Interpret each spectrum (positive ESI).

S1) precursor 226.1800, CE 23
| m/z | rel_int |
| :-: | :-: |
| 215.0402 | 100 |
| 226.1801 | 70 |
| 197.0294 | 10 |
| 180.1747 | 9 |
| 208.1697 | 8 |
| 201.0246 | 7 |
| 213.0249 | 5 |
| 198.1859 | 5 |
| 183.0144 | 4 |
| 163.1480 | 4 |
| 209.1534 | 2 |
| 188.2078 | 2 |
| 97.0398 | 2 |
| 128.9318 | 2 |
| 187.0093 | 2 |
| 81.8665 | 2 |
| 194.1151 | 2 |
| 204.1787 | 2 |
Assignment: Tentative composition C13H24NO2+. This scan alone may not settle the call. Much of the strong signal is not assigned to this ion. Retention time: 1.9 min.

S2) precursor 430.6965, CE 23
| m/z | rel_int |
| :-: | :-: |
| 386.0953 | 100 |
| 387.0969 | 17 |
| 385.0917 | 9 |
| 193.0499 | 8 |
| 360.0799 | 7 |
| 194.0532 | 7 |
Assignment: Likely inorganic or metal-containing ion. This scan alone may not settle the call. Estimated probability 0.78. The spectrum may be mixed. Retention time: 1.9 min.

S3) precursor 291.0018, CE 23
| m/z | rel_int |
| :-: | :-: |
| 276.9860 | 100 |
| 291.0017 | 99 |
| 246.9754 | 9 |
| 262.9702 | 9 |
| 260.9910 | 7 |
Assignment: Likely inorganic or metal-containing ion. Estimated probability 0.80. Retention time: 1.9 min.

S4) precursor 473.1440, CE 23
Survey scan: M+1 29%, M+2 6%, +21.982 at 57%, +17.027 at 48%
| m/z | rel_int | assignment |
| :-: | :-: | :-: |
| 473.1439 | 100 | C24H25O10+ (precursor) |
| 429.1178 | 14 | C22H21O9+ (loss of C2H4O) |
| 385.0918 | 11 | C20H17O8+ (loss of C4H8O2) |
| 193.0496 | 2 | C10H9O4+ |
| 403.1028 | 2 | C20H19O9+ (loss of C4H6O) |
| 359.0764 | 1 | C18H15O8+ |
Assignment: [M+H]+ of C24H24O10; a weak lead is O=C1OCCOCCOC(=O)c2cccc(c2)C(=O)OCCOCCOC(=O)c2cccc1c2 or something close to it. Estimated probability 0.52. Retention time: 1.9 min.
Candidates for C24H24O10 [M+H]+, with the chance of each: O=C1OCCOCCOC(=O)c2ccc(cc2)C(=O)OCCOCCOC(=O)c2ccc1cc2 (0.30); O=C1OCCOCCOC(=O)c2cccc(c2)C(=O)OCCOCCOC(=O)c2cccc1c2 (0.26); O=C1OCCOCCOC(=O)c2ccccc2C(=O)OCCOCCOC(=O)c2ccccc21 (0.05); something else (0.39)

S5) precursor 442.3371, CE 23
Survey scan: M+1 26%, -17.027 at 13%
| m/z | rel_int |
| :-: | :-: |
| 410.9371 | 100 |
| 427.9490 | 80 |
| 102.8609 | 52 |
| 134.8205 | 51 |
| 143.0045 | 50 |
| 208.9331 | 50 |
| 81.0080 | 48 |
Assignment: Tentative composition C21H48NO8+. This scan alone may not settle the call. Much of the strong signal is not assigned to this ion. Retention time: 1.9 min.

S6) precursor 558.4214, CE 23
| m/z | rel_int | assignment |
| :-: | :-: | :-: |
| 117.0910 | 100 | C6H13O2+ |
| 175.1330 | 98 | C9H19O3+ |
| 484.9173 | 85 |  |
| 59.0492 | 81 | C3H7O+ |
| 202.0890 | 40 |  |
| 233.1764 | 33 | C15H23NO+• |
| 415.3985 | 27 |  |
| 484.2157 | 25 |  |
| 180.0715 | 25 |  |
| 76.0023 | 24 |  |
| 72.0922 | 24 |  |
| 199.7642 | 24 |  |
| 101.1099 | 23 |  |
| 250.1298 | 22 |  |
| 427.3268 | 21 |  |
| 91.9880 | 21 |  |
Assignment: Tentative composition C27H60NO10+. Estimated probability 0.82. Retention time: 1.9 min.

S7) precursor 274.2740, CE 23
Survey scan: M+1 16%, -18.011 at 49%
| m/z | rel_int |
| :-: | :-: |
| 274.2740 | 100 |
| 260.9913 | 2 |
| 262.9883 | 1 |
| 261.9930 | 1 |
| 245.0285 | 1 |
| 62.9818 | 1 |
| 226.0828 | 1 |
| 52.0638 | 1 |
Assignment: Tentative composition C16H36NO2+. This scan alone may not settle the call. Retention time: 1.9 min.

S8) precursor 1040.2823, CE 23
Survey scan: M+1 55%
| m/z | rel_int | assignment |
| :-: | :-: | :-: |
| 237.0757 | 100 | C12H13O5+ |
| 429.1177 | 97 | C22H21O9+ |
| 621.1600 | 88 | C32H29O13+ |
| 1005.2441 | 84 | C52H45O21+ (loss of H2O + NH3) |
| 813.2003 | 66 | C42H37O17+ |
| 193.0494 | 51 | C10H9O4+ |
| 961.2151 | 43 |  |
| 769.1774 | 40 | C40H33O16+ |
| 385.0925 | 39 | C20H17O8+ |
| 577.1339 | 37 | C30H25O12+ |
| 857.2238 | 14 | C51H37O13+ |
| 1006.2421 | 11 | C51H44NO21+ (loss of CH6O) |
| 626.8217 | 10 |  |
| 163.8695 | 10 |  |
| 285.3141 | 9 |  |
| 473.1478 | 9 |  |
| 622.1694 | 9 | C35H28NO10+ |
| 693.3566 | 9 |  |
| 330.6562 | 9 |  |
| 308.0574 | 8 |  |
| 138.8168 | 8 |  |
| 671.0369 | 8 | C25H19O22+ |
Assignment: Ion C52H50NO22+, likely [M+NH4]+ of C52H46O22; structure open. Estimated probability 0.74. Retention time: 1.9 min.

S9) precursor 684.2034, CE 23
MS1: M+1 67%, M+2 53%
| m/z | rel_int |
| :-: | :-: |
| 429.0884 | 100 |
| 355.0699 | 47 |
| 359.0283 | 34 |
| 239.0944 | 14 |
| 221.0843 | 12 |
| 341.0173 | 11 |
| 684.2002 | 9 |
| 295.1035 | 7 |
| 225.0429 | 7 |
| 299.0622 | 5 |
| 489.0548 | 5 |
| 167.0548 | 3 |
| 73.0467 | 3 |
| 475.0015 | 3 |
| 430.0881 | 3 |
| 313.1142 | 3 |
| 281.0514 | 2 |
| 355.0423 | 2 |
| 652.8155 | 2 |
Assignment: Likely siloxane background ion. Estimated probability 0.95. Retention time: 1.9 min.

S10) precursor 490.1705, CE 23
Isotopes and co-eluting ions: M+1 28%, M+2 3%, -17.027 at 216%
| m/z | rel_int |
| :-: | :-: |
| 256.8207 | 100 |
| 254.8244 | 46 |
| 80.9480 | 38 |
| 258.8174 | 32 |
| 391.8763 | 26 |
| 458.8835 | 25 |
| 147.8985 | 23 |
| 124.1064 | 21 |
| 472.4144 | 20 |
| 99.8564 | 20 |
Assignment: Tentative composition C24H28NO10+. This ion alone may not settle the call. Much of the strong signal is not assigned to this ion. Retention time: 1.9 min.

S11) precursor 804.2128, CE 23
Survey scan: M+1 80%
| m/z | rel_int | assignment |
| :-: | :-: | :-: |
| 193.0495 | 100 | C10H9O4+ |
| 577.1345 | 71 | C30H25O12+ |
| 769.1774 | 69 | C40H33O16+ (loss of H2O + NH3) |
| 621.1597 | 49 | C32H29O13+ |
| 385.0912 | 44 | C20H17O8+ |
| 237.0759 | 44 | C12H13O5+ |
| 429.1172 | 33 | C22H21O9+ |
| 149.0233 | 13 | C8H5O3+ |
| 202.0889 | 13 |  |
| 725.1520 | 10 |  |
| 489.5074 | 8 |  |
| 338.8444 | 7 |  |
| 523.3444 | 7 |  |
| 119.0667 | 6 |  |
| 163.8346 | 6 |  |
| 426.3267 | 6 |  |
| 106.9084 | 5 |  |
Assignment: Ion C40H38NO17+, likely [M+NH4]+ of C40H34O17; structure open. Estimated probability 0.83. Retention time: 1.9 min.
Candidates for C40H34O17 [M+NH4]+, with the chance of each: O=C(O)c1ccc(C(=O)OCCOC(=O)c2ccc(C(=O)OCCOC(=O)c3ccc(C(=O)OCCOC(=O)c4ccc(C(=O)OCCO)cc4)cc3)cc2)cc1 (0.45); something else (0.55)

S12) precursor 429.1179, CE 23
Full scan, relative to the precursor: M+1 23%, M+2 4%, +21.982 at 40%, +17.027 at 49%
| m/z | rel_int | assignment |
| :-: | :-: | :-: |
| 429.1178 | 100 | C22H21O9+ (precursor) |
| 385.0919 | 9 | C20H17O8+ (loss of C2H4O) |
| 193.0496 | 1 | C10H9O4+ |
| 359.0766 | 1 | C18H15O8+ (loss of C4H6O) |
Assignment: Tentative composition C22H21O9+. Estimated probability 0.77. Retention time: 2.0 min.

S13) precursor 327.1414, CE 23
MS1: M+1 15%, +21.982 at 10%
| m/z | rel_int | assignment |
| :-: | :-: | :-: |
| 327.1414 | 100 | C14H24NaO7+ (precursor) |
| 271.0795 | 2 | C10H16NaO7+ (loss of C4H8) |
| 202.0656 | 1 |  |
Assignment: Ion C14H24NaO7+, likely [M+Na]+ of C14H24O7; structure open. This scan alone may not settle the call. Estimated probability 0.89. Retention time: 2.0 min.
Candidates for C14H24O7 [M+Na]+, with the chance of each: 5-butoxy-3-butoxycarbonyl-3-hydroxy-5-oxopentanoic acid, CCCCOC(=O)CC(O)(CC(=O)O)C(=O)OCCCC (0.18); 1,3-Dibutyl citrate, CCCCOC(=O)CC(O)(CC(=O)OCCCC)C(=O)O (0.07); something else (0.75)

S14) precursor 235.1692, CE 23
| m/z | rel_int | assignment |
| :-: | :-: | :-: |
| 235.1692 | 100 | C15H23O2+ (precursor) |
| 217.1591 | 1 | C15H21O+ (loss of H2O) |
| 179.1065 | 1 | C11H15O2+ (loss of C4H8) |
| 217.0849 | 1 |  |
| 95.0854 | 1 | C7H11+ |
| 78.8824 | 1 |  |
Assignment: Ion C15H23O2+, likely [M+H]+ of C15H22O2; structure open. Estimated probability 0.72. Retention time: 2.0 min.

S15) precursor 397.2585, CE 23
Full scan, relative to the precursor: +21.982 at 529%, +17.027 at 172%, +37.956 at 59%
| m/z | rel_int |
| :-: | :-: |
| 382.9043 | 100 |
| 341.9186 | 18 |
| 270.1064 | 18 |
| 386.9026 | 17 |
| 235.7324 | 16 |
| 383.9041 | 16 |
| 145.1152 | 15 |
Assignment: Tentative composition C22H37O6+. This scan alone may not settle the call. Retention time: 2.0 min.

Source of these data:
Source: Homo sapiens
Acquired on: Thermo Orbitrap Exploris 240
Study design: Human fibroblasts were infected with HCMV or mock-infected and fed a deuterium-labeled LPC(17:0) tracer or ethanol vehicle. Lipids were extracted at 24, 48 and 72 hours post infection to measure PC synthesis via the Lands cycle.
Treatment: HCMV infection (TB40/E-GFP)
Material: cultured fibroblast cells
Time: 24 hours post infection
Strain: HFF-hTERT fibroblasts
Sample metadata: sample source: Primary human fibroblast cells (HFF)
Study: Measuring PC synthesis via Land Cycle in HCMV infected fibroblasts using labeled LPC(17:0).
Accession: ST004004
